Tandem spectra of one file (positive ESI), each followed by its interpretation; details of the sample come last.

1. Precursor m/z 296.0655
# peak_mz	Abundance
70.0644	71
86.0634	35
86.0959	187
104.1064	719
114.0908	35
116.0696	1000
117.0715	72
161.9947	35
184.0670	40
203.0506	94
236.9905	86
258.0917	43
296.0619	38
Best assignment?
[M+K]+ of C8H20NO6P, probably Glycero-3-phosphocholine, C[N+](C)(C)CCOP(=O)([O-])OCC(O)CO. Confidence 0.82. tR 14 s.
Structure candidates for C8H20NO6P [M+K]+, most likely first: 0.82 Glycero-3-phosphocholine, C[N+](C)(C)CCOP(=O)([O-])OCC(O)CO; 0.18 none of these
Peak formulas, by exact mass: 70.0644 = C4H8N+; 86.0959 = C5H12N+; 104.1064 = C5H14NO+ choline; 116.0696 = C5H10NO2+ (loss of C3H10KO4P); 236.9905 = C5H11KO6P+ (piece *CCOP(=O)([O-])OCC(O)CO); 296.0619 = precursor

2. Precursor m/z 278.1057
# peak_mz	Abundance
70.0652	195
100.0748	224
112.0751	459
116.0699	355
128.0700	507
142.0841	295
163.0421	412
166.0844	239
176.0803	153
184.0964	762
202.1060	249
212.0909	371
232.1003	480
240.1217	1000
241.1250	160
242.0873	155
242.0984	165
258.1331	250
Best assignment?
Neutral losses: CH2O2 to 232.1003. By mass alone: 116.0699 C5H10NO2+, 70.0652 C4H8N+. tR 25 s.

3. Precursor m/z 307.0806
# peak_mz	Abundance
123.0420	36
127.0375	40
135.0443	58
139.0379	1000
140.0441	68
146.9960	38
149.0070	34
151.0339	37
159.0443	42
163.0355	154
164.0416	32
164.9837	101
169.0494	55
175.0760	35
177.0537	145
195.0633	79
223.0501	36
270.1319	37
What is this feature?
[M+H]+ of C15H14O7, probably Epigallocatechin, Oc1cc(O)c2c(c1)OC(c1cc(O)c(O)c(O)c1)C(O)C2. Class: Flavonoids. Confidence 0.87. tR 42 s.
Structure candidates for C15H14O7 [M+H]+, most likely first: 0.87 Epigallocatechin, Oc1cc(O)c2c(c1)OC(c1cc(O)c(O)c(O)c1)C(O)C2; 0.13 none of these
Peak formulas, by exact mass: 135.0443 = C8H7O2+ (loss of C7H8O5); 139.0379 = C7H7O3+ (loss of C8H8O4); 159.0443 = C10H7O2+ (loss of C5H8O5); 169.0494 = C8H9O4+ (loss of C7H6O3); 177.0537 = C10H9O3+ (loss of C5H6O4); 195.0633 = C10H11O4+ (loss of C5H4O3)

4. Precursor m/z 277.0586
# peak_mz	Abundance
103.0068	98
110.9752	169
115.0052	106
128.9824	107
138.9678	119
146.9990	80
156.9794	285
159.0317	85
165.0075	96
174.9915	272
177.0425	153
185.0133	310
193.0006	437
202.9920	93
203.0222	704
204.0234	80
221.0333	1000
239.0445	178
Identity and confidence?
Likely metal adduct ion. Confidence 0.82. tR 88 s.

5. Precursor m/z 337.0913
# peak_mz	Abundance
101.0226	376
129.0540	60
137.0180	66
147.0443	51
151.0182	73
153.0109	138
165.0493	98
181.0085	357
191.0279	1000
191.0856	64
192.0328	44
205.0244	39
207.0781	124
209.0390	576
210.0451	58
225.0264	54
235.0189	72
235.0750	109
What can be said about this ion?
Ion formula probably C16H17O8+. This ion alone may not settle the call. Much of the strong signal is not assigned to this ion. tR 99 s.

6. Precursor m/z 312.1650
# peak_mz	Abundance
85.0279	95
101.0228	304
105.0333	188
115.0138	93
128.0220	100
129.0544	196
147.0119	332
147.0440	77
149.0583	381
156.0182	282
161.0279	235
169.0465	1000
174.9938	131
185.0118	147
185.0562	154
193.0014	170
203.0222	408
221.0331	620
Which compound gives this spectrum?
By mass alone: 101.0228 C4H5O3+, 85.0279 C4H5O2+. tR 101 s.

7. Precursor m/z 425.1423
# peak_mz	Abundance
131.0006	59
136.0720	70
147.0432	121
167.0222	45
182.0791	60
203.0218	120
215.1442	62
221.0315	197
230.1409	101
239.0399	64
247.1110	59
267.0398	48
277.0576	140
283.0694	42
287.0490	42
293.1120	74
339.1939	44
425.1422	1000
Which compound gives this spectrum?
Tentative formulas, best first: C14H26N4O9P+, score 0.12. tR 175 s.

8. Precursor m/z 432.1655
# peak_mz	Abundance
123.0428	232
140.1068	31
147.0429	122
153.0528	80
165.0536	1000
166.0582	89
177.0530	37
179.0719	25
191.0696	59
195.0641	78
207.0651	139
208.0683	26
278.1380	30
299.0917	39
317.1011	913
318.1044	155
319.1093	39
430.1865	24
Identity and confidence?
Ion formula probably C22H26NO8+. Confidence 0.81. tR 186 s.
Peak formulas, by exact mass: 123.0428 = C7H7O2+; 147.0429 = C9H7O2+; 153.0528 = C8H9O3+; 165.0536 = C9H9O3+; 191.0696 = C11H11O3+; 195.0641 = C10H11O4+; 207.0651 = C11H11O4+; 317.1011 = C17H17O6+ (loss of C5H9NO2)

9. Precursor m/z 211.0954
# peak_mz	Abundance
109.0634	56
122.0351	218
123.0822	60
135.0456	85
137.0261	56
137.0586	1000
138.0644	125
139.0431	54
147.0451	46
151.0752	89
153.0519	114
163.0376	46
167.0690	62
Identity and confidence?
C11H15O4+; most likely C11H14O4 as [M+H]+. No structure assigned. Confidence 0.81. tR 211 s.
Structure candidates for C11H14O4 [M+H]+, most likely first: 0.49 COC(=O)CCc1ccc(O)c(OC)c1; 0.51 none of these
Peak formulas, by exact mass: 109.0634 = C7H9O+ (loss of C4H6O3); 137.0586 = C8H9O2+ (loss of C3H6O2); 151.0752 = C9H11O2+ (loss of C2H4O2); 163.0376 = C9H7O3+ (loss of C2H8O); 167.0690 = C9H11O3+ (loss of C2H4O)

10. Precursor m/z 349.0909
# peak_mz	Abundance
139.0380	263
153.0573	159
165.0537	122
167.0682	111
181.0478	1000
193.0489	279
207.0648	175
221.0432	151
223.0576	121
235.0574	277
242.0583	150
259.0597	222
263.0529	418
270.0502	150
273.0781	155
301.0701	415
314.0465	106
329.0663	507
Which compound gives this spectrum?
Ion formula probably C17H17O8+. Confidence 0.76. tR 216 s.
Peak formulas, by exact mass: 139.0380 = C7H7O3+; 165.0537 = C9H9O3+ (loss of C8H8O5); 167.0682 = C9H11O3+ (loss of C8H6O5); 181.0478 = C9H9O4+ (loss of C8H8O4); 193.0489 = C10H9O4+ (loss of C7H8O4); 207.0648 = C11H11O4+ (loss of C6H6O4); 221.0432 = C11H9O5+ (loss of C6H8O3); 223.0576 = C11H11O5+ (loss of C6H6O3); 235.0574 = C12H11O5+ (loss of C5H6O3); 259.0597 = C14H11O5+ (loss of C3H6O3); 263.0529 = C13H11O6+ (loss of C4H6O2); 301.0701 = C16H13O6+ (loss of CH4O2)

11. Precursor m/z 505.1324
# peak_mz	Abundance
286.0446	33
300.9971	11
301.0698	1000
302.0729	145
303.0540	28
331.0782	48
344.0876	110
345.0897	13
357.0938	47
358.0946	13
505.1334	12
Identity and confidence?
C24H25O12+; most likely C24H24O12 as [M+H]+. No structure assigned. Class: Flavonoids. Confidence 0.70. tR 226 s.
Peak formulas, by exact mass: 301.0698 = C16H13O6+; 331.0782 = C17H15O7+ (loss of C7H10O5); 357.0938 = C19H17O7+ (loss of C5H8O5); 505.1334 = precursor

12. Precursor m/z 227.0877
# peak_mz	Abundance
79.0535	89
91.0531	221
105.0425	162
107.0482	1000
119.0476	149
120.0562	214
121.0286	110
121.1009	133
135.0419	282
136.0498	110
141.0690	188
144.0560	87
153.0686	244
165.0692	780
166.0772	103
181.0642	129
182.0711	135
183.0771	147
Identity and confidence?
By mass alone: 141.0690 C11H9+. tR 243 s.

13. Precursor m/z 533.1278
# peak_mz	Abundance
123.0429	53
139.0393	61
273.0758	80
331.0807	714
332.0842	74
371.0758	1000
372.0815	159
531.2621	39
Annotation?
C25H25O13+; most likely C25H24O13 as [M+H]+. No structure assigned. Confidence 0.77. tR 251 s.
Structure candidates for C25H24O13 [M+H]+, most likely first: 0.44 Oxovitisin A, COc1cc(-c2oc3cc(=O)cc4oc(O)cc(c2OC2OC(CO)C(O)C(O)C2O)c43)cc(OC)c1O; 0.56 none of these
Peak formulas, by exact mass: 123.0429 = C7H7O2+; 139.0393 = C7H7O3+; 273.0758 = C15H13O5+; 331.0807 = C17H15O7+; 371.0758 = C19H15O8+ (loss of C6H10O5)

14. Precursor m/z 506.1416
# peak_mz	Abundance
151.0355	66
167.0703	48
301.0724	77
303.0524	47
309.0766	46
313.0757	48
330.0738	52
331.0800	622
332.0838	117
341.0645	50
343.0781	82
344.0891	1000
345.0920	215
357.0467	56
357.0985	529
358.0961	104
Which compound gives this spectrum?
Tentative formulas, best first: C25H25NNaO9+, score 0.10. Neutral losses: C6H10O5 to 344.0891. tR 252 s.

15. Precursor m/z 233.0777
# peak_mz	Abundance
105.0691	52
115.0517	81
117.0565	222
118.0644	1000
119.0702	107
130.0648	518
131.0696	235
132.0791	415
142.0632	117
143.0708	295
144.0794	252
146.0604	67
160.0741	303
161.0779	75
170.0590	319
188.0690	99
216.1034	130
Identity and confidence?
Tentative formulas, best first: C9H14KN4O+, score 0.12. By mass alone: 130.0648 C9H8N+, 105.0691 C8H9+. tR 252 s.

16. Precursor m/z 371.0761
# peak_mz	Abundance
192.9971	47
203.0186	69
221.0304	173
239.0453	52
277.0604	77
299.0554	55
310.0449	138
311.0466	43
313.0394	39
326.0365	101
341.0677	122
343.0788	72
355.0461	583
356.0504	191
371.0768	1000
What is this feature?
C19H15O8+; most likely C19H14O8 as [M+H]+. No structure assigned. tR 291 s.

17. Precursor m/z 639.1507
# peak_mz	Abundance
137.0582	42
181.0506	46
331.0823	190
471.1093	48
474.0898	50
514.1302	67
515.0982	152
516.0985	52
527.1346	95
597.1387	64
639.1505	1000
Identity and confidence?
Tentative formulas, best first: C32H31O12S+, score 0.17. Neutral losses: C2H2O to 597.1387. tR 291 s.

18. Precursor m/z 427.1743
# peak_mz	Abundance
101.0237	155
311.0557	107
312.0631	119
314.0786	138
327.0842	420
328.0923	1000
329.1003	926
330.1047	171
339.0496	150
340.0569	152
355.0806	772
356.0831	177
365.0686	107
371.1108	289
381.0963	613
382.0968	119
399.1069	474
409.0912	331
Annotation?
Tentative formulas, best first: C24H27O7+, score 0.57. If right, neutral C24H26O7, [M+H]+. Assuming C24H27O7+: fragment formulas: 371.1108 C20H19O7+, 355.0806 C19H15O7+, 329.1003 C18H17O6+, 327.0842 C18H15O6+, 311.0557 C17H11O6+, 101.0237 C4H5O3+. Neutral losses: C4H8 to 371.1108. tR 301 s.

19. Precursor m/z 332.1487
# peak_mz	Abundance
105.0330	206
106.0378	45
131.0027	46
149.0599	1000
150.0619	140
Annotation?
[M+NH4]+ of C18H18O5; probably Diethylene glycol dibenzoate, O=C(OCCOCCOC(=O)c1ccccc1)c1ccccc1 or a near isomer. Class: Benzene and substituted derivatives. Confidence 0.89. tR 415 s.
Structure candidates for C18H18O5 [M+NH4]+, most likely first: 0.49 Diethylene glycol dibenzoate, O=C(OCCOCCOC(=O)c1ccccc1)c1ccccc1; 0.51 none of these
Peak formulas, by exact mass: 105.0330 = C7H5O+; 149.0599 = C9H9O2+ (loss of C9H13NO3)

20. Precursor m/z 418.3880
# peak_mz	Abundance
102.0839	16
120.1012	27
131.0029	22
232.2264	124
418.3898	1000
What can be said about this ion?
Ion formula probably C24H52NO4+. Confidence 0.67. tR 425 s.
Peak formulas, by exact mass: 120.1012 = C5H14NO2+; 232.2264 = C13H30NO2+ (loss of C11H22O2); 418.3898 = precursor

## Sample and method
Source given for the study: food fermentation metagenome
Instrument: maXis
Preparation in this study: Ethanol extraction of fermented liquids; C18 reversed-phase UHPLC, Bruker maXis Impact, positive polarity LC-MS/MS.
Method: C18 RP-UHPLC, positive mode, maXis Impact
Extract: ethanol
Food ontology: cabernet sauvignon, red
Material: Wine_table_red
Setting: beverage
Dataset: GFOP - Food - Plate3 fermentedLQ
